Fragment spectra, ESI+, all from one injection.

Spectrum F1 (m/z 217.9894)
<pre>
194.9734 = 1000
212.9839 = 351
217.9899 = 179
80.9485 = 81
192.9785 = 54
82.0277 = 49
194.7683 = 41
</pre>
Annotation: Reads as inorganic or metal-containing ion. Elutes at 0.6 min.

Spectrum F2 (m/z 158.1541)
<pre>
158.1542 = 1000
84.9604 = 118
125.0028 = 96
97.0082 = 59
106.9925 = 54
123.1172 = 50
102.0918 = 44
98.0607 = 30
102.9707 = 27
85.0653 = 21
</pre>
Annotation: Ion formula probably C9H20NO+. The call may need more than this one scan. Elutes at 0.9 min.

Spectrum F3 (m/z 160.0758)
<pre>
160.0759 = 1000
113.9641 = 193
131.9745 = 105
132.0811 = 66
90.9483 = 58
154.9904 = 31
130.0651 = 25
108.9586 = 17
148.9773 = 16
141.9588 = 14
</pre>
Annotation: Ion formula probably C10H10NO+. The call may need more than this one scan. Elutes at 1.5 min.

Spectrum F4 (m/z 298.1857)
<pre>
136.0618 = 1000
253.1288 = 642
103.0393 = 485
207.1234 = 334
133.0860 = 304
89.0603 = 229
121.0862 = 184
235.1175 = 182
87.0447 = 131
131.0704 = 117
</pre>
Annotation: Ion formula probably C12H28NO7+. The call may need more than this one scan. Elutes at 2.6 min.
Chance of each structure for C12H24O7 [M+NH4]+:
  O=CCOCCOCCOCCOCCOCCO 0.08
  1,4,7,10,13,16-hexaoxacyclooctadecan-2-ol, OC1COCCOCCOCCOCCOCCO1 0.05
  something else 0.87
Fragment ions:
  m/z 87.0447 C4H7O2+
  m/z 89.0603 C4H9O2+
  m/z 103.0393 C4H7O3+
  m/z 121.0862 C5H13O3+
  m/z 131.0704 C6H11O3+
  m/z 133.0860 C6H13O3+
  m/z 207.1234 C9H19O5+ (loss of C3H9NO2)
  m/z 235.1175 C10H19O6+ (loss of C2H9NO)
  m/z 253.1288 C10H21O7+ (loss of C2H7N)

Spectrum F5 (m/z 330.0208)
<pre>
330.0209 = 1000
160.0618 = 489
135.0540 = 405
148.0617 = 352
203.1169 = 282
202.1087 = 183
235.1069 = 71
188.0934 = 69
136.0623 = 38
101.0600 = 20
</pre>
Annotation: No annotation. Elutes at 2.7 min.

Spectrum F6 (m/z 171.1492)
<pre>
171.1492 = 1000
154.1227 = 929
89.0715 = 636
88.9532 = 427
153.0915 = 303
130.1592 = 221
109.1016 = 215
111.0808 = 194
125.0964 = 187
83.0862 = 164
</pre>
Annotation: Likely formula C9H18N2O ([M+H]+, ion C9H19N2O+). This scan alone may not settle the call. Elutes at 3.0 min.
Fragment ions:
  m/z 83.0862 C6H11+ (loss of C3H8N2O)
  m/z 89.0715 C3H9N2O+ (loss of C6H10)
  m/z 109.1016 C8H13+ (loss of CH6N2O)
  m/z 111.0808 C7H11O+ (loss of C2H8N2)
  m/z 125.0964 C8H13O+ (loss of CH6N2)
  m/z 154.1227 C9H16NO+ (loss of NH3)
  m/z 171.1492 C9H19N2O+ (precursor)

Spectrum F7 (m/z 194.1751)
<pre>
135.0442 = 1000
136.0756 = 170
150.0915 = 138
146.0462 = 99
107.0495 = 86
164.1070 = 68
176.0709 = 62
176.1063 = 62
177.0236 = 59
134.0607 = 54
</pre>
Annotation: Unknown. Elutes at 3.3 min.

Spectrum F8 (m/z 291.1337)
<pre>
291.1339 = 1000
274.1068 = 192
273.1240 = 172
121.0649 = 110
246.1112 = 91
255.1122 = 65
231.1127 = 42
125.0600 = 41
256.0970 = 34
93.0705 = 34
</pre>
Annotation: Composition C15H19N2O4+; not identified further. Elutes at 3.3 min.
Fragment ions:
  m/z 93.0705 C7H9+
  m/z 121.0649 C8H9O+
  m/z 125.0600 C7H9O2+
  m/z 231.1127 C13H15N2O2+ (loss of C2H4O2)
  m/z 256.0970 C15H14NO3+ (loss of H2O + NH3)
  m/z 273.1240 C15H17N2O3+ (loss of H2O)
  m/z 291.1339 C15H19N2O4+ (precursor)

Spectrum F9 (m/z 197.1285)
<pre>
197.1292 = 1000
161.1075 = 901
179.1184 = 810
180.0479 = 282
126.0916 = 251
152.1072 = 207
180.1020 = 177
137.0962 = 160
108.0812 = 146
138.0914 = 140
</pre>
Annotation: Likely formula C10H16N2O2 ([M+H]+, ion C10H17N2O2+). Elutes at 3.5 min.
Fragment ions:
  m/z 108.0812 C7H10N+ (loss of C3H7NO2)
  m/z 126.0916 C7H12NO+ (loss of C3H5NO)
  m/z 137.0962 C9H13O+ (loss of CH4N2O)
  m/z 138.0914 C8H12NO+ (loss of C2H5NO)
  m/z 152.1072 C9H14NO+ (loss of CH3NO)
  m/z 161.1075 C10H13N2+ (loss of 2 H2O)
  m/z 179.1184 C10H15N2O+ (loss of H2O)
  m/z 180.1020 C10H14NO2+ (loss of NH3)
  m/z 197.1292 C10H17N2O2+ (precursor)

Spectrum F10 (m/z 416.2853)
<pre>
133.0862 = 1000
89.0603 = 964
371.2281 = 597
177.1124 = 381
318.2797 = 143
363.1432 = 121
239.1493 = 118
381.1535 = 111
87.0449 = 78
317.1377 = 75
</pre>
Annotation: Likely formula C18H38O9 ([M+NH4]+, ion C18H42NO9+). Class: Organooxygen compounds. Elutes at 3.6 min.
Chance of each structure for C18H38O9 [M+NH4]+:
  3,6,9,12,15,18,21,24-octaoxahexacosan-1-ol, CCOCCOCCOCCOCCOCCOCCOCCOCCO 0.41
  something else 0.59
Fragment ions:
  m/z 87.0449 C4H7O2+
  m/z 89.0603 C4H9O2+
  m/z 133.0862 C6H13O3+
  m/z 177.1124 C8H17O4+
  m/z 239.1493 C10H23O6+
  m/z 371.2281 C16H35O9+ (loss of C2H7N)

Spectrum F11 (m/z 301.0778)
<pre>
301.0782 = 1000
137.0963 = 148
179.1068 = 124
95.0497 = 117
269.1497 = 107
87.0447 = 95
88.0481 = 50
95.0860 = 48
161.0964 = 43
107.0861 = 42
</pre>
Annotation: Fragments with one fitting formula: 137.0963 C9H13O+, 95.0860 C7H11+, 95.0497 C6H7O+, 87.0447 C4H7O2+. Elutes at 3.6 min.

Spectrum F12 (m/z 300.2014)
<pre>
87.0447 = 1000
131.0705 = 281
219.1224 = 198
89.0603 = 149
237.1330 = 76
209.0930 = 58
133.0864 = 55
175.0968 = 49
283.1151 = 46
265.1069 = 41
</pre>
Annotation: Tentatively Hexaethylene glycol, OCCOCCOCCOCCOCCOCCO (C12H26O7, [M+NH4]+). Elutes at 3.7 min.
Chance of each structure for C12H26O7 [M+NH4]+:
  Hexaethylene glycol, OCCOCCOCCOCCOCCOCCO 0.58
  something else 0.42
Fragment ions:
  m/z 87.0447 C4H7O2+
  m/z 89.0603 C4H9O2+
  m/z 131.0705 C6H11O3+
  m/z 133.0864 C6H13O3+
  m/z 219.1224 C10H19O5+ (loss of C2H11NO2)
  m/z 237.1330 C10H21O6+ (loss of C2H9NO)

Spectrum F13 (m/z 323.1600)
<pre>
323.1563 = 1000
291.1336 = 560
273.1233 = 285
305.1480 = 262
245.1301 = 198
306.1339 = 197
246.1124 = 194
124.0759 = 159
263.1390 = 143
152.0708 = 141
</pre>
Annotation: Mass differences fit NH3 to 306.1339, CH4O to 291.1336, C2H4O2 to 263.1390. Fragments with one fitting formula: 152.0708 C8H10NO2+, 124.0759 C7H10NO+. Elutes at 3.7 min.

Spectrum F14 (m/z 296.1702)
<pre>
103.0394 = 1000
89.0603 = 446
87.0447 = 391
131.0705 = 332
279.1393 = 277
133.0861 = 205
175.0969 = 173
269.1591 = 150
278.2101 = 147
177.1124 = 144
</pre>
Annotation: Ion formula probably C12H26NO7+. Elutes at 3.7 min.
Fragment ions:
  m/z 87.0447 C4H7O2+
  m/z 89.0603 C4H9O2+
  m/z 103.0394 C4H7O3+
  m/z 131.0705 C6H11O3+
  m/z 133.0861 C6H13O3+
  m/z 175.0969 C8H15O4+
  m/z 177.1124 C8H17O4+
  m/z 269.1591 C11H25O7+ (loss of HCN)

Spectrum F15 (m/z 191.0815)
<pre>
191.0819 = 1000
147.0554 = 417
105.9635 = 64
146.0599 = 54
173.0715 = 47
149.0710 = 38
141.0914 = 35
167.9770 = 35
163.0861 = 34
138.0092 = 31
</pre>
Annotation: Likely formula C10H10N2O2 ([M+H]+, ion C10H11N2O2+). Elutes at 3.7 min.
Fragment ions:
  m/z 146.0599 C9H8NO+ (loss of CH3NO)
  m/z 147.0554 C8H7N2O+ (loss of C2H4O)
  m/z 149.0710 C8H9N2O+ (loss of C2H2O)
  m/z 163.0861 C9H11N2O+ (loss of CO)
  m/z 173.0715 C10H9N2O+ (loss of H2O)
  m/z 191.0819 C10H11N2O2+ (precursor)

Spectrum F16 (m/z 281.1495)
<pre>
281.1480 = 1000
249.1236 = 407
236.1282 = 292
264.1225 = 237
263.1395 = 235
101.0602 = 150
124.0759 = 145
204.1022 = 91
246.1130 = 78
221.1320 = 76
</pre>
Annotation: Mass differences fit NH3 to 264.1225, H2O to 263.1395, CH4O to 249.1236, CH3NO to 236.1282. Fragments with one fitting formula: 124.0759 C7H10NO+, 101.0602 C5H9O2+. Elutes at 3.7 min.

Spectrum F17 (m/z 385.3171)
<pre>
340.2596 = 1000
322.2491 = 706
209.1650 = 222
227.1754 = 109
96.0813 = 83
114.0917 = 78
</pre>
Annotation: Candidate ion formulas, none certain: C20H41N4O3+, score 0.77. Top candidate: [M+H]+ of C20H40N4O3. Under C20H41N4O3+: assigned ions: 340.2596 C18H34N3O3+, 322.2491 C18H32N3O2+, 227.1754 C12H23N2O2+, 209.1650 C12H21N2O+, 114.0917 C6H12NO+, 96.0813 C6H10N+. Mass differences fit C2H7N to 340.2596. Elutes at 3.8 min.

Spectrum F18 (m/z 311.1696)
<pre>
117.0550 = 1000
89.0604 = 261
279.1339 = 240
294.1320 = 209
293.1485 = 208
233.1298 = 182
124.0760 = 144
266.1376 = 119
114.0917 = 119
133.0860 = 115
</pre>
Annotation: Likely formula C13H26O8 ([M+H]+, ion C13H27O8+). Elutes at 3.8 min.

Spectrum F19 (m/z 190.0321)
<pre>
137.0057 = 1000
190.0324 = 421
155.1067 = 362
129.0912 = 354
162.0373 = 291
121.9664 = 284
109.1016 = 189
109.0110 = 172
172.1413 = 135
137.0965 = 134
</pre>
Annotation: Composition C10H8NOS+; not identified further. Another ion of the same compound would help confirm this. Elutes at 3.8 min.

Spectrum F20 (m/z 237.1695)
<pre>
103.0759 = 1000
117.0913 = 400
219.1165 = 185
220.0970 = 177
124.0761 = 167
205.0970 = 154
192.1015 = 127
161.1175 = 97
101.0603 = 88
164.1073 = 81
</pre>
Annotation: Candidate ion formulas, none certain: C11H25O5+, score 0.44. Fragments with one fitting formula: 164.1073 C10H14NO+, 161.1175 C8H17O3+, 124.0761 C7H10NO+, 117.0913 C6H13O2+, 103.0759 C5H11O2+. Elutes at 3.9 min.

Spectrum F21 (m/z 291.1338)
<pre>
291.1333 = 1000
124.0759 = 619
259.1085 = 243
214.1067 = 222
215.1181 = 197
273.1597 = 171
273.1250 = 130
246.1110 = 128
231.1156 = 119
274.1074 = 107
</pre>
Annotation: Likely formula C15H18N2O4 ([M+H]+, ion C15H19N2O4+). Elutes at 3.9 min.
Fragment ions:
  m/z 124.0759 C7H10NO+
  m/z 215.1181 C13H15N2O+ (loss of C2H4O3)
  m/z 259.1085 C14H15N2O3+ (loss of CH4O)
  m/z 274.1074 C15H16NO4+ (loss of NH3)
  m/z 291.1333 C15H19N2O4+ (precursor)

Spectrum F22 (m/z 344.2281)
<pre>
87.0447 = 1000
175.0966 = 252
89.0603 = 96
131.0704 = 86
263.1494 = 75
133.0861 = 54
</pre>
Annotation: Tentatively heptaethylene glycol, OCCOCCOCCOCCOCCOCCOCCO (C14H30O8, [M+NH4]+). Elutes at 4.0 min.
Chance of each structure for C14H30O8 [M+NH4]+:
  heptaethylene glycol, OCCOCCOCCOCCOCCOCCOCCO 0.68
  something else 0.32
Fragment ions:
  m/z 87.0447 C4H7O2+
  m/z 89.0603 C4H9O2+
  m/z 131.0704 C6H11O3+
  m/z 133.0861 C6H13O3+
  m/z 175.0966 C8H15O4+
  m/z 263.1494 C12H23O6+ (loss of C2H11NO2)

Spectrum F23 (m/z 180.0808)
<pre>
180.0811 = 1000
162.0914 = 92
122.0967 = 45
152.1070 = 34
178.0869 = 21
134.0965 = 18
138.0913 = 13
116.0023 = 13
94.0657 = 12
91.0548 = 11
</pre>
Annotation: Fragments with one fitting formula: 91.0548 C7H7+. Elutes at 4.0 min.

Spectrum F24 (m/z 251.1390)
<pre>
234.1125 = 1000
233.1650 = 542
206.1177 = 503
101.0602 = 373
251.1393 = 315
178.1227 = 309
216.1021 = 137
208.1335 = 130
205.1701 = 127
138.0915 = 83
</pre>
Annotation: Likely formula C13H18N2O3 ([M+H]+, ion C13H19N2O3+). Elutes at 4.1 min.
Fragment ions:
  m/z 101.0602 C5H9O2+
  m/z 138.0915 C8H12NO+
  m/z 178.1227 C11H16NO+ (loss of C2H3NO2)
  m/z 206.1177 C12H16NO2+ (loss of CH3NO)
  m/z 208.1335 C12H18NO2+ (loss of HNCO)
  m/z 216.1021 C13H14NO2+ (loss of H2O + NH3)
  m/z 234.1125 C13H16NO3+ (loss of NH3)
  m/z 251.1393 C13H19N2O3+ (precursor)

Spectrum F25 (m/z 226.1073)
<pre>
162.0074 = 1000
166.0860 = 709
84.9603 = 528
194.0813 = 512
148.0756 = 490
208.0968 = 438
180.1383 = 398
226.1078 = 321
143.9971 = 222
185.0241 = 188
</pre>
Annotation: Ion formula probably C11H16NO4+. Elutes at 4.2 min.

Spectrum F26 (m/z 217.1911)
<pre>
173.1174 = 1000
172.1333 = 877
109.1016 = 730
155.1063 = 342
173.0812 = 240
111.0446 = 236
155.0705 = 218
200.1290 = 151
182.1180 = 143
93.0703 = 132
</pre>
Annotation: The ion at 109.1016 would be the monomer if this is a proton-bound dimer. Mass differences fit C2H7N to 172.1333. Fragments with one fitting formula: 172.1333 C9H18NO2+. Elutes at 4.2 min.

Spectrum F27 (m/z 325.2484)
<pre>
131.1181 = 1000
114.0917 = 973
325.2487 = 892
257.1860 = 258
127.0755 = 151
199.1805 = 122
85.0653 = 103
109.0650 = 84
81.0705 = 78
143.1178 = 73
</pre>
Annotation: Likely formula C18H32N2O3 ([M+H]+, ion C18H33N2O3+). Elutes at 4.2 min.
Fragment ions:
  m/z 81.0705 C6H9+
  m/z 85.0653 C5H9O+
  m/z 109.0650 C7H9O+
  m/z 114.0917 C6H12NO+
  m/z 127.0755 C7H11O2+
  m/z 131.1181 C6H15N2O+
  m/z 143.1178 C7H15N2O+
  m/z 199.1805 C11H23N2O+
  m/z 257.1860 C13H25N2O3+ (loss of C5H8)
  m/z 325.2487 C18H33N2O3+ (precursor)

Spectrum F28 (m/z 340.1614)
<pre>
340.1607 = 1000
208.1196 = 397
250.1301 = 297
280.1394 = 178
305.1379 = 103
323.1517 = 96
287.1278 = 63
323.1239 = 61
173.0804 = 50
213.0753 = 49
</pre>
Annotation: Mass differences fit C5H8O4 to 208.1196. Elutes at 4.3 min.

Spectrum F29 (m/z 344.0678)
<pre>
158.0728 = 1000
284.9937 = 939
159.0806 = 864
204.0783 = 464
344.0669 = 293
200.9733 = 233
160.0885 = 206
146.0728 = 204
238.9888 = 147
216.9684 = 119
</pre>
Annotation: Probably not a sample metabolite as such: calcium adduct ion, CaC9H22NO8S+. Elutes at 4.5 min.

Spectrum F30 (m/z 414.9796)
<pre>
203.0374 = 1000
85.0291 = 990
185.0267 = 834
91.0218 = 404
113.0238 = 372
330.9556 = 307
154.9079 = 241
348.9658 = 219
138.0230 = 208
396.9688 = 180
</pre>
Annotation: Fragments with one fitting formula: 113.0238 C5H5O3+, 85.0291 C4H5O2+. Elutes at 4.5 min.

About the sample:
Source given for the study: environmental samples
MS platform: Q Exactive
Method: acidic mobile phase
Material: seawater dissolved organic matter
Setting: surface seawater, pier
Project: 2D-DOM I
